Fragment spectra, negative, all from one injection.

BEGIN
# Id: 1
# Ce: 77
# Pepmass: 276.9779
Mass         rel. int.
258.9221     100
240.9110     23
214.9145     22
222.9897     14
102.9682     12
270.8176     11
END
Reads as inorganic or metal-containing ion. (p = 0.80). RT 7.4 min.

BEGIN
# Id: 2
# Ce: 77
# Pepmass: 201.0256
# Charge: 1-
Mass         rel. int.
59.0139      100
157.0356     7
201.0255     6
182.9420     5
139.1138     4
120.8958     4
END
Tentative formulas, best first: C5H13O4S2- 0.12. RT 7.4 min.

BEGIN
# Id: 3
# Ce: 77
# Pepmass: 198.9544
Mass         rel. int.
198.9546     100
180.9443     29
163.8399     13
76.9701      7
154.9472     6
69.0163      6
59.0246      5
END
Reads as inorganic or metal-containing ion. (p = 0.80). RT 7.4 min.

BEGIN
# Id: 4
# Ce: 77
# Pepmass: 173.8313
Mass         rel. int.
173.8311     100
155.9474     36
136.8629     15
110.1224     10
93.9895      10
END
Reads as inorganic or metal-containing ion. (p = 0.65). RT 7.4 min.

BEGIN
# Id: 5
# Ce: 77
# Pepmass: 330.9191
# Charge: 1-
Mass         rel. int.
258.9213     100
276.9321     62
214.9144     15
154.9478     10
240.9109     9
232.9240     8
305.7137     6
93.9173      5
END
Reads as inorganic or metal-containing ion. (p = 0.80). RT 7.4 min.

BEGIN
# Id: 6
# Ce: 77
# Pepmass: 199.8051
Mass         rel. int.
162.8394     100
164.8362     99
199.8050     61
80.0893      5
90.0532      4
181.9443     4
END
Reads as inorganic or metal-containing ion. (p = 0.80). RT 7.5 min.

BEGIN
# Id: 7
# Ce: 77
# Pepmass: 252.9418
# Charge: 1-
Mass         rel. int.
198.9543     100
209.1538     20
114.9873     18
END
Reads as inorganic or metal-containing ion. This scan alone may not settle the call. (p = 0.78). RT 7.5 min.

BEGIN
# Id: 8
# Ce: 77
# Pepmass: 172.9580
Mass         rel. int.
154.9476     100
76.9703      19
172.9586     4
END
Reads as inorganic or metal-containing ion. This scan alone may not settle the call. (p = 0.78) The spectrum may be mixed. RT 7.5 min.

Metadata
Instrument: Thermo Orbitrap Exploris 240
Run type: pooled QC
Sample metadata: material: Bacterial cells
Project: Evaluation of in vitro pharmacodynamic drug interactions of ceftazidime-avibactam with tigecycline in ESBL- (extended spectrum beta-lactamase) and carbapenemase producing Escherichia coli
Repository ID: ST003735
